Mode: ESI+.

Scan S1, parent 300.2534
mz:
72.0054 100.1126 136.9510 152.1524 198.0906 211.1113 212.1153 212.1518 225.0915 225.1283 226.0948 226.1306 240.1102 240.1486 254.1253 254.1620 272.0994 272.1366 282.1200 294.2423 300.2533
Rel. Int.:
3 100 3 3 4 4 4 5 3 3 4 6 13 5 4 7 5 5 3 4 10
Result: Ion formula probably C17H34NO3+. RT = 555 s.
Structure candidates for C17H33NO3 [M+H]+, most likely first: CCCCCCCCCC(=O)NC(CCCCC)C(=O)O (in silico) (0.12); other (0.88)
Assigned peaks: 300.2533 C17H34NO3+ precursor; 100.1126 C6H14N+

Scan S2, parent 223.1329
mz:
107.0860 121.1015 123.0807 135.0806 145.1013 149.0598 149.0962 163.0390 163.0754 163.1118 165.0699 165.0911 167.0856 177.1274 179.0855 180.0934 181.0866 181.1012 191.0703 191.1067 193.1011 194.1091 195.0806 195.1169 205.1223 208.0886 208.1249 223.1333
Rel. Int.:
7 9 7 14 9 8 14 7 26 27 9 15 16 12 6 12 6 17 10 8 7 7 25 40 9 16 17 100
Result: Ion C13H19O3+, likely [M+H]+ of C13H18O3; structure open. RT = 571 s.
Assigned peaks: 223.1333 C13H19O3+ precursor; 205.1223 C13H17O2+; 191.1067 C12H15O2+; 181.0866 C10H13O3+; 177.1274 C12H17O+; 165.0911 C10H13O2+; 163.1118 C11H15O+; 163.0754 C10H11O2+; 149.0962 C10H13O+; 149.0598 C9H9O2+; 145.1013 C11H13+; 135.0806 C9H11O+; 123.0807 C8H11O+; 121.1015 C9H13+; 107.0860 C8H11+

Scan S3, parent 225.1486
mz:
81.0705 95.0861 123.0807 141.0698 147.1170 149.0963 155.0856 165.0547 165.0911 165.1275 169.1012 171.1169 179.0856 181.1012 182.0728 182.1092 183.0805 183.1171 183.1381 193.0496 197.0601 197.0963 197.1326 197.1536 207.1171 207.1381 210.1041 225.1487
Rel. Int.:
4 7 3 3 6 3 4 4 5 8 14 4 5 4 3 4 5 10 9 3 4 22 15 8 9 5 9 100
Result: Ion C13H21O3+, likely [M+H]+ of C13H20O3; structure open. RT = 584 s

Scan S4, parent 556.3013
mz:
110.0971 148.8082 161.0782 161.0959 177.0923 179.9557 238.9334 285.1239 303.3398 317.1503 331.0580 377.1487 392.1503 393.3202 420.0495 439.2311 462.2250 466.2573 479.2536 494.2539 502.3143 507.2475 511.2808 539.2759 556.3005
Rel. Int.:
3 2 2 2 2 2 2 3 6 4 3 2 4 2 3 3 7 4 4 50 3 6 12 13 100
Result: Losses from the precursor: NH3 to 539.2759, CH3NO to 511.2808. Low-mass fragments fit 110.0971 C7H12N+. RT = 564 s

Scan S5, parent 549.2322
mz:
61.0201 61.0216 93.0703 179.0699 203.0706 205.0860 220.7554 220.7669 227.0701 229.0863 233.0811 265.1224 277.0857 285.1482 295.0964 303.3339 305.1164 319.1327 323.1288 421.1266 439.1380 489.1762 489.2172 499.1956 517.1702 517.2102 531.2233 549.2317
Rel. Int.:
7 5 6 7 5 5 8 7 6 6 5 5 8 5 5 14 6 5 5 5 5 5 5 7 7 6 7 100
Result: Ion formula probably C28H37O11+. RT = 585 s.
Assigned peaks: 549.2317 C28H37O11+ precursor; 531.2233 C28H35O10+; 499.1956 C27H31O9+; 489.1762 C25H29O10+; 323.1288 C20H19O4+; 295.0964 C18H15O4+; 285.1482 C18H21O3+; 277.0857 C18H13O3+; 265.1224 C18H17O2+; 233.0811 C13H13O4+; 229.0863 C14H13O3+; 227.0701 C14H11O3+; 205.0860 C12H13O3+; 203.0706 C12H11O3+; 179.0699 C10H11O3+; 93.0703 C7H9+

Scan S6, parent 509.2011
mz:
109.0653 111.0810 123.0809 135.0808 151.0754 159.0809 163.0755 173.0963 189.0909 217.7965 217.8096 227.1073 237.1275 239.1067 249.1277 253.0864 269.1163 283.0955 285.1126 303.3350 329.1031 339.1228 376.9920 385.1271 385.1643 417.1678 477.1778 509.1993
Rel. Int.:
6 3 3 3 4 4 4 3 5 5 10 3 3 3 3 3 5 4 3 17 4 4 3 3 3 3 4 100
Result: Low-mass fragments fit 135.0808 C9H11O+, 123.0809 C8H11O+, 111.0810 C7H11O+, 109.0653 C7H9O+. RT = 568 s

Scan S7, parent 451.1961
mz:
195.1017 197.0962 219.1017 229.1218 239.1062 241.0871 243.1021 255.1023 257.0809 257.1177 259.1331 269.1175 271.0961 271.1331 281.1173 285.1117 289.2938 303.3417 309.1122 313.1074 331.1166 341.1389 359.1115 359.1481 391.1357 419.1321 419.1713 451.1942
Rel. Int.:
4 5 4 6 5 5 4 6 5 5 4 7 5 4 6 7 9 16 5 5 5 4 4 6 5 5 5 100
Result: Losses from the precursor: CH4O to 419.1713, C6H12O6 to 271.1331. RT = 569 s

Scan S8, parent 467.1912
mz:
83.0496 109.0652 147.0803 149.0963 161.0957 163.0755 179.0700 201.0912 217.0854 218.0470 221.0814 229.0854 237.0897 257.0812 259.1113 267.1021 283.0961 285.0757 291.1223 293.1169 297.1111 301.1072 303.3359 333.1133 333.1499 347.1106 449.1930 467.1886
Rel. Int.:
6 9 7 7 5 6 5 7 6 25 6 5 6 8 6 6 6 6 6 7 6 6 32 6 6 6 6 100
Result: Low-mass fragments fit 149.0963 C10H13O+, 109.0652 C7H9O+, 83.0496 C5H7O+. RT = 560 s

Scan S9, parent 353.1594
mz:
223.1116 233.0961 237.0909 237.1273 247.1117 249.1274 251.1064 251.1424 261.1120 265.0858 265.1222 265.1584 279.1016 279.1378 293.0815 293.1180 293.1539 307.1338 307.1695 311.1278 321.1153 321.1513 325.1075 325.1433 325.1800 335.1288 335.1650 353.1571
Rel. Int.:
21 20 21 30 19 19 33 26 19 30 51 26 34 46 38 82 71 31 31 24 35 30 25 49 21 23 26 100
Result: Composition C18H25O7+; not identified further. This ion alone may not settle the call. RT = 574 s

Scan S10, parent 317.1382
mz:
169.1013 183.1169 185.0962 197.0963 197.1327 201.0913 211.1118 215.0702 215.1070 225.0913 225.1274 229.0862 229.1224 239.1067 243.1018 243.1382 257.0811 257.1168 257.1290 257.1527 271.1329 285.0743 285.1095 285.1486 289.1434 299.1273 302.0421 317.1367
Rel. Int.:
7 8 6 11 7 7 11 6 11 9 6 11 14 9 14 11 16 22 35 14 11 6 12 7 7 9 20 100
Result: Losses from the precursor: H2O to 299.1273, CH2O2 to 271.1329, C2H4O2 to 257.1168, C2H2O3 to 243.1382. Low-mass fragments fit 169.1013 C13H13+. RT = 565 s

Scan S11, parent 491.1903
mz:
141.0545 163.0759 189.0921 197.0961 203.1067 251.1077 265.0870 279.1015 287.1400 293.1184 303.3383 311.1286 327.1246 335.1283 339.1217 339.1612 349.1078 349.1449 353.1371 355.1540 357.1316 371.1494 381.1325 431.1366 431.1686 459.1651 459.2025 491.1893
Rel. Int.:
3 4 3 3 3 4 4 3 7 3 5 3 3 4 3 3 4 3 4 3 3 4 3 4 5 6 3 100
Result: Ion formula probably C25H31O10+. RT = 566 s.
Assigned peaks: 491.1893 C25H31O10+ precursor; 459.1651 C24H27O9+; 381.1325 C22H21O6+; 371.1494 C21H23O6+; 355.1540 C21H23O5+; 349.1449 C22H21O4+; 327.1246 C19H19O5+; 311.1286 C19H19O4+; 293.1184 C19H17O3+; 279.1015 C18H15O3+; 265.0870 C17H13O3+; 251.1077 C17H15O2+; 203.1067 C13H15O2+; 197.0961 C14H13O+; 189.0921 C12H13O2+; 163.0759 C10H11O2+; 141.0545 C7H9O3+

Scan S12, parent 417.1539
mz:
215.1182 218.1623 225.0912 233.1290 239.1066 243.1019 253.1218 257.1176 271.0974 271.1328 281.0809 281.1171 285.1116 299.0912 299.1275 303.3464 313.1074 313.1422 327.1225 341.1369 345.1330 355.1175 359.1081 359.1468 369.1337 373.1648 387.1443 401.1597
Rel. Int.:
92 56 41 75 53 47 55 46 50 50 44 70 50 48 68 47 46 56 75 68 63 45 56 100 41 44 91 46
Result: Reads as calcium adduct ion (CaC16H29N2O8+). RT = 560 s

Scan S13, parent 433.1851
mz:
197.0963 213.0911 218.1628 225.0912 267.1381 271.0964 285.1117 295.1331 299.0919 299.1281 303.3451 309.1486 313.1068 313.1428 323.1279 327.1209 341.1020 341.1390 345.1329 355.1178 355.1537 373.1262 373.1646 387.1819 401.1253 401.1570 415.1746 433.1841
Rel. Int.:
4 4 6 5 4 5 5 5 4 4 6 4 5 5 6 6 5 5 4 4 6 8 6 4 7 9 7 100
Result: Composition C23H29O8+; not identified further. RT = 566 s.
Structure candidates for C23H28O8 [M+H]+, most likely first: Salvinorin A, COC(=O)C1CC(OC(C)=O)C(=O)C2C1(C)CCC1C(=O)OC(c3ccoc3)CC12C (0.32); COC(=O)C12OC1CCC1C3(CC(c4ccoc4)OC3=O)C(C)CC(OC(C)=O)C12C (0.09); other (0.59)
Assigned peaks: 433.1841 C23H29O8+ precursor; 415.1746 C23H27O7+; 387.1819 C22H27O6+; 373.1646 C21H25O6+; 355.1537 C21H23O5+; 355.1178 C20H19O6+; 345.1329 C19H21O6+; 341.1390 C20H21O5+; 323.1279 C20H19O4+; 313.1428 C19H21O4+; 313.1068 C18H17O5+; 309.1486 C20H21O3+; 299.1281 C18H19O4+; 299.0919 C17H15O5+; 295.1331 C19H19O3+; 285.1117 C17H17O4+; 271.0964 C16H15O4+; 267.1381 C18H19O2+; 225.0912 C15H13O2+; 213.0911 C14H13O2+; 197.0963 C14H13O+

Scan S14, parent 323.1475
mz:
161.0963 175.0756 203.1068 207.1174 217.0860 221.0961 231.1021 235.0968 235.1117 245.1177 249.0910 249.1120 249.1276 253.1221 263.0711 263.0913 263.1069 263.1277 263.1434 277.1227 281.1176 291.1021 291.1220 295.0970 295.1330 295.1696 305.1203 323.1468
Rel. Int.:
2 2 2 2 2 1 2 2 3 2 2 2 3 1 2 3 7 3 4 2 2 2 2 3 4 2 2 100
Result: Losses from the precursor: CH4O to 291.1220, C2H4O2 to 263.1277. RT = 558 s

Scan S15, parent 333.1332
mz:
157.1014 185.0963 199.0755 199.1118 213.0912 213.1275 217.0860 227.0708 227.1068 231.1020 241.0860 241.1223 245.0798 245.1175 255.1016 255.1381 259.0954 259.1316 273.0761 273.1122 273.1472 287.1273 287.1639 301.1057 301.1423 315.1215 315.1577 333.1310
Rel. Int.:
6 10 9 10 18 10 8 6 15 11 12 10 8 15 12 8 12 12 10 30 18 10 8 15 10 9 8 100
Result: Losses from the precursor: CH2O2 to 287.1273, C2H4O2 to 273.1122, C6H8O6 to 157.1014. Low-mass fragments fit 157.1014 C12H13+. RT = 555 s

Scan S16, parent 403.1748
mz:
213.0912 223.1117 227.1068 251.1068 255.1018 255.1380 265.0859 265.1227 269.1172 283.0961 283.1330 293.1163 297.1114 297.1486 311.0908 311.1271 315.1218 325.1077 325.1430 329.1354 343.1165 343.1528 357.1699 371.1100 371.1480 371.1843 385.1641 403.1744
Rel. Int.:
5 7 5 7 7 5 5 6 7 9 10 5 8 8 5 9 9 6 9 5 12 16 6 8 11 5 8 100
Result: Ion C22H27O7+, likely [M+H]+ of C22H26O7; structure open. RT = 572 s.
Assigned peaks: 403.1744 C22H27O7+ precursor; 385.1641 C22H25O6+; 357.1699 C21H25O5+; 325.1430 C20H21O4+; 325.1077 C19H17O5+; 311.1271 C19H19O4+; 297.1486 C19H21O3+; 283.1330 C18H19O3+; 283.0961 C17H15O4+; 269.1172 C17H17O3+; 265.1227 C18H17O2+; 255.1380 C17H19O2+; 255.1018 C16H15O3+; 251.1068 C17H15O2+; 227.1068 C15H15O2+; 223.1117 C16H15O+; 213.0912 C14H13O2+

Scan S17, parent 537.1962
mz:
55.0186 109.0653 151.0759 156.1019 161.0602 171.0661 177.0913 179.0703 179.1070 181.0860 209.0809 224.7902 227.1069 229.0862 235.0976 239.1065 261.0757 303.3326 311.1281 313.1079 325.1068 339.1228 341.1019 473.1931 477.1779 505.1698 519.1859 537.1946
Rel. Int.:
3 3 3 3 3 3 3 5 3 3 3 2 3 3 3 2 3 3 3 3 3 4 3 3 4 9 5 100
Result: Ion formula probably C26H33O12+. RT = 562 s.
Assigned peaks: 537.1946 C26H33O12+ precursor; 519.1859 C26H31O11+; 505.1698 C25H29O11+; 477.1779 C24H29O10+; 341.1019 C19H17O6+; 339.1228 C20H19O5+; 325.1068 C19H17O5+; 313.1079 C18H17O5+; 311.1281 C19H19O4+; 261.0757 C14H13O5+; 239.1065 C16H15O2+; 235.0976 C13H15O4+; 229.0862 C14H13O3+; 227.1069 C15H15O2+; 209.0809 C11H13O4+; 181.0860 C10H13O3+; 179.1070 C11H15O2+; 179.0703 C10H11O3+; 177.0913 C11H13O2+; 171.0661 C8H11O4+; 161.0602 C10H9O2+; 151.0759 C9H11O2+; 109.0653 C7H9O+; 55.0186 C3H3O+

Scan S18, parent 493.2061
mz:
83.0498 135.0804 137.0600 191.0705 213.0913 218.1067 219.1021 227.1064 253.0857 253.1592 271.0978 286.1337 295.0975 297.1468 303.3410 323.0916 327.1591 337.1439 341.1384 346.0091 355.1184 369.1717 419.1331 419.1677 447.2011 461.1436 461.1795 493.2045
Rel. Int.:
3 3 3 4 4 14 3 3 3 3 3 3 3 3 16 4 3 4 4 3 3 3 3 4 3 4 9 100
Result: Losses from the precursor: CH4O to 461.1795, CH2O2 to 447.2011. Low-mass fragments fit 135.0804 C9H11O+, 83.0498 C5H7O+. RT = 578 s

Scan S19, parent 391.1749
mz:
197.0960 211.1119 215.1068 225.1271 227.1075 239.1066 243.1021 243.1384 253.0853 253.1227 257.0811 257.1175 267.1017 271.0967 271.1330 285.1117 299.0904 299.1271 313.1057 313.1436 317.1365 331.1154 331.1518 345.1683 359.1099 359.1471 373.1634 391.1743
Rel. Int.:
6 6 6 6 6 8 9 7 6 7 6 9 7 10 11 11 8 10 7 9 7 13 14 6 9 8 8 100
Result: Ion C21H27O7+, likely [M+H]+ of C21H26O7; structure open. RT = 559 s.
Assigned peaks: 391.1743 C21H27O7+ precursor; 313.1436 C19H21O4+; 285.1117 C17H17O4+; 271.1330 C17H19O3+; 271.0967 C16H15O4+; 257.1175 C16H17O3+; 257.0811 C15H13O4+; 253.1227 C17H17O2+; 243.1384 C16H19O2+; 243.1021 C15H15O3+; 239.1066 C16H15O2+; 227.1075 C15H15O2+; 225.1271 C16H17O+; 215.1068 C14H15O2+; 211.1119 C15H15O+; 197.0960 C14H13O+

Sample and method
Listed for the study as a whole: Synechococcus, environmental samples
MS platform: Orbitrap QExactive HF
Study design: Interlaboratory comparison of LC-MS/MS analysis of marine dissolved organic matter and algal extracts. Samples include algal extract, a marine DOM mixture, and their mixtures at different ratios, with blanks and QC.
Preparation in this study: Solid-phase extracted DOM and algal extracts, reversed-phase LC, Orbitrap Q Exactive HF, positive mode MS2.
Sample metadata: material: mixture of algal extract and marine DOM
Project: DOM Interlab-LCMS 2021 - lab15
Tags: DOM, Interlab Study
MassIVE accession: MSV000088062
